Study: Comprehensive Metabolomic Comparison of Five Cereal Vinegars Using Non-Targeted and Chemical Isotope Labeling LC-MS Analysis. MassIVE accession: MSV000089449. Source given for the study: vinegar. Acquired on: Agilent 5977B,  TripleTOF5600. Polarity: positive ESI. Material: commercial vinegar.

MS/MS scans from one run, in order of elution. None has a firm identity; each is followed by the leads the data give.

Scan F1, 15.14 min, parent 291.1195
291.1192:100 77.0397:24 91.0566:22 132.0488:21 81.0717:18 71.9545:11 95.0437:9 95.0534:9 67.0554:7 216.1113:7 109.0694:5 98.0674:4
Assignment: Fragments with one fitting formula: 77.0397 C6H5+, 67.0554 C5H7+.

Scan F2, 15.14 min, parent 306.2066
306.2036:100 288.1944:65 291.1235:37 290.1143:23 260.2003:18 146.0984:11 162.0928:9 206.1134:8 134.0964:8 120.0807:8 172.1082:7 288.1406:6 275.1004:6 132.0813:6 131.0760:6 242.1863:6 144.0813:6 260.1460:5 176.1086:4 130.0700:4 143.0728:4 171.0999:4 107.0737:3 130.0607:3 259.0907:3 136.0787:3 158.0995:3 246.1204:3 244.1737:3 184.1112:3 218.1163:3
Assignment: Fragments with one fitting formula: 144.0813 C10H10N+, 134.0964 C9H12N+, 132.0813 C9H10N+, 120.0807 C8H10N+.

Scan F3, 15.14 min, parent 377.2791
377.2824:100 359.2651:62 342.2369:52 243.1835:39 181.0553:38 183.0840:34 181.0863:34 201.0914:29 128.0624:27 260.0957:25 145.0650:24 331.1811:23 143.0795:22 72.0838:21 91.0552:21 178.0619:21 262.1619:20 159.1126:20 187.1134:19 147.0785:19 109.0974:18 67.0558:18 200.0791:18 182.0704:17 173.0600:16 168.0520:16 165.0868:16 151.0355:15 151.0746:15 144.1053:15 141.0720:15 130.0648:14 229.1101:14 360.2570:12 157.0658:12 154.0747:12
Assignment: Best ion formula, uncertain: C22H37N2O3+.

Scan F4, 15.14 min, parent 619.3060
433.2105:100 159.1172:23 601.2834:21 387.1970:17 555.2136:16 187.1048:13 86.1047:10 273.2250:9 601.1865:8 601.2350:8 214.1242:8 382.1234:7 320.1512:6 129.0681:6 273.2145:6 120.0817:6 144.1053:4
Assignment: Fragments with one fitting formula: 159.1172 C12H15+, 120.0817 C8H10N+.

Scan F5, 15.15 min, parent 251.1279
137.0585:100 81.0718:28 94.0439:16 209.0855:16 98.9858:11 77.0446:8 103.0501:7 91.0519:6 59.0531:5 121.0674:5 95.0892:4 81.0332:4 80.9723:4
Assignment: Best ion formula, uncertain: C14H19O4+. The call may need more than this one scan.

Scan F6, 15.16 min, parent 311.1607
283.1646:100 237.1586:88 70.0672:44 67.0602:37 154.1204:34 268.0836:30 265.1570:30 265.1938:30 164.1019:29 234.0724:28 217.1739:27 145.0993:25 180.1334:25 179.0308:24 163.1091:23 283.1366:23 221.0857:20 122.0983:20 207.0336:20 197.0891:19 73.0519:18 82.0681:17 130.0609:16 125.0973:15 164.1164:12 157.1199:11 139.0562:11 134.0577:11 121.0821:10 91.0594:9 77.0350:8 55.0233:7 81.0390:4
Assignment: The ion is C18H24NaO3+. Another ion of the same compound would help confirm this. Much of the strong signal is not assigned to this ion.

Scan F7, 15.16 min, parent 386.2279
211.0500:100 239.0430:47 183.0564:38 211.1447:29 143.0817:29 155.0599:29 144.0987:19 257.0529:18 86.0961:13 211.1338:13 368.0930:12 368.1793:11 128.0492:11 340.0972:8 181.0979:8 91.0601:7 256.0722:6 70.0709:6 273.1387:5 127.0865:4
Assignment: Best ion formula, uncertain: C18H32N3O6+. A better scan would help confirm this.
Assigned peaks: 86.0961 = C5H12N+ | 127.0865 = C6H11N2O+ | 128.0492 = C9H6N+ | 143.0817 = C6H11N2O2+ | 155.0599 = C10H7N2+ | 181.0979 = C9H13N2O2+ | 183.0564 = C11H7N2O+ | 211.0500 = C12H7N2O2+ | 211.1338 = C12H19O3+ | 211.1447 = C11H19N2O2+

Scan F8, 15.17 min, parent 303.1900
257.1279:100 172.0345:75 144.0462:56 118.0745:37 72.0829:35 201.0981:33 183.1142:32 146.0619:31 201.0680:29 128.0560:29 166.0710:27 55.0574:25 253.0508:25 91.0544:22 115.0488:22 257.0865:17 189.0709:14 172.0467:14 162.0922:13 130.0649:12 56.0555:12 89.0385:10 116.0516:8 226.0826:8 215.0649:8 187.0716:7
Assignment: Fragments with one fitting formula: 130.0649 C9H8N+, 91.0544 C7H7+, 89.0385 C7H5+.

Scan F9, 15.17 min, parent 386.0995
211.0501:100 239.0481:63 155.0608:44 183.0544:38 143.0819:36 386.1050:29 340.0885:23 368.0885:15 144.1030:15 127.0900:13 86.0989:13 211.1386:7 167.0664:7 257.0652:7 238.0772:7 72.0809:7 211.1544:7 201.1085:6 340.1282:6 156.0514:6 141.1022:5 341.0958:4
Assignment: Precursor loses H2O to 368.0885. Fragments with one fitting formula: 144.1030 C7H14NO2+, 72.0809 C4H10N+.

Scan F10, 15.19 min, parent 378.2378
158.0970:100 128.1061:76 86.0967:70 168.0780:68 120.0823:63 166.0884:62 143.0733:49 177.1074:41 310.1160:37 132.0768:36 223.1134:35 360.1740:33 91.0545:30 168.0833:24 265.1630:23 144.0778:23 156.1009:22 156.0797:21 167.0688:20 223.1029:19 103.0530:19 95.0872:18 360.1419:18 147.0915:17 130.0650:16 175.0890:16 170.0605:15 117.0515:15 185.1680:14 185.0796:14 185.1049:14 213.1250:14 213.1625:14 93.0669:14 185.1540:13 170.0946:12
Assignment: Fragments with one fitting formula: 158.0970 C11H12N+, 147.0915 C9H11N2+, 130.0650 C9H8N+, 91.0545 C7H7+, 86.0967 C5H12N+.

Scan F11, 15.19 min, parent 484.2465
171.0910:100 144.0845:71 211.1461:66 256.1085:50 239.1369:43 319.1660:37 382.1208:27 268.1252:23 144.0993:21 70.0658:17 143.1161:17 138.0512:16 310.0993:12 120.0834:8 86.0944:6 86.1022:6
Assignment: Fragments with one fitting formula: 70.0658 C4H8N+. Candidate ion formulas, none certain: C23H38N3O6S+ (score 0.11, explains 84%).

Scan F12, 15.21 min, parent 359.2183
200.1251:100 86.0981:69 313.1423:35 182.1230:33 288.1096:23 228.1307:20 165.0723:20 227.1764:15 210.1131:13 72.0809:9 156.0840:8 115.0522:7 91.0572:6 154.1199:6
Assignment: Precursor loses C5H8O4 to 227.1764. Fragments with one fitting formula: 72.0809 C4H10N+.

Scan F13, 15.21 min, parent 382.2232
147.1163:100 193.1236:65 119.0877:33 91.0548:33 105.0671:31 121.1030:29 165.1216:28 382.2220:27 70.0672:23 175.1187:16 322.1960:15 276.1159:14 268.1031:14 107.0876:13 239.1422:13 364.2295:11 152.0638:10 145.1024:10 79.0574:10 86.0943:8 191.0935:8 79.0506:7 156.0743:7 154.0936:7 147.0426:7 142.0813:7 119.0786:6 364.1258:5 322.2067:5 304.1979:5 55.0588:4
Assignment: Fragments with one fitting formula: 145.1024 C11H13+, 91.0548 C7H7+.

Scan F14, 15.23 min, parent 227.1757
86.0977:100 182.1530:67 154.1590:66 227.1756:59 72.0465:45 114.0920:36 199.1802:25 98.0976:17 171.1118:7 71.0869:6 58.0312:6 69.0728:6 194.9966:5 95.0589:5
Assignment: [M+H]+ of C12H22N2O2; a weak lead is Cyclo(L-leucyl-leucyl), CC(C)CC1NC(=O)C(CC(C)C)NC1=O or something close to it. Likely class: Carboxylic acids and derivatives.
Ranked candidates for C12H22N2O2 [M+H]+: Cyclo(L-leucyl-leucyl), CC(C)CC1NC(=O)C(CC(C)C)NC1=O (31%) | Cyclo-(Leu-Ile), CCC(C)C1N=C(O)C(CC(C)C)N=C1O (4%) | other (65%)
Assigned peaks: 86.0977 = C5H12N+ | 98.0976 = C6H12N+ | 114.0920 = C6H12NO+ | 154.1590 = C10H20N+ (loss of C2H3NO2) | 199.1802 = C11H23N2O+ (loss of CO) | 227.1756 = precursor

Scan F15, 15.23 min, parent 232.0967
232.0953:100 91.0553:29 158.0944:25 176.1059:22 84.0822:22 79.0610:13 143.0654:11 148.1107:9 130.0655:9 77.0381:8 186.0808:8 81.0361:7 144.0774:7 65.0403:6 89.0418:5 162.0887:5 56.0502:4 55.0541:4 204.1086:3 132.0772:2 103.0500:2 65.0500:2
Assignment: Fragments with one fitting formula: 130.0655 C9H8N+, 91.0553 C7H7+, 56.0502 C3H6N+, 55.0541 C4H7+.

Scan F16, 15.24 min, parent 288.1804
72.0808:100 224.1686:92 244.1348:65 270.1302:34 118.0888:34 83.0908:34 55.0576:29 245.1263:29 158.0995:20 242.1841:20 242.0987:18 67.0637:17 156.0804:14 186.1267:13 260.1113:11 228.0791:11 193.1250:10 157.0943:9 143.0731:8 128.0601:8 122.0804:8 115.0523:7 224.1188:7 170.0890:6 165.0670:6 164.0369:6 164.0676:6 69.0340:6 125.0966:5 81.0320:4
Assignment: Fragments with one fitting formula: 122.0804 C4H12NO3+, 72.0808 C4H10N+.
